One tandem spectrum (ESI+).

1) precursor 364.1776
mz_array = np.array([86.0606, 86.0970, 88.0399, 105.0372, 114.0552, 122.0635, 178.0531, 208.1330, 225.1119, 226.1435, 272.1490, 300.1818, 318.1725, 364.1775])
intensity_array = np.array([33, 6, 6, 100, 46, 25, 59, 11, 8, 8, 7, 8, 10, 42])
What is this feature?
Candidate ion formulas, none certain: C16H30NO6S+ (score 0.57, explains 97%). If right, neutral C16H29NO6S, [M+H]+. Under C16H30NO6S+: peaks explained: 318.1725 C15H28NO4S+, 300.1818 C15H26NO5+, 272.1490 C13H22NO5+, 226.1435 C12H20NO3+, 225.1119 C12H17O4+, 208.1330 C12H18NO2+, 178.0531 C6H12NO3S+, 122.0635 C4H12NOS+, 114.0552 C5H8NO2+, 105.0372 C4H9OS+, 88.0399 C3H6NO2+, 86.0970 C5H12N+, 86.0606 C4H8NO+. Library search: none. Elutes at 117 s.

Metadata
Species named by the depositors: Homo sapiens
Acquired on: Q Exactive
Preparation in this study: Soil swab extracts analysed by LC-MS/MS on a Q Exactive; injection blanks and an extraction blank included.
Sample metadata: time: 14 days since placement; health: post rupture; setting: pine forest; material: soil beneath corpse left hip; treatment: corpse decomposition
Dataset: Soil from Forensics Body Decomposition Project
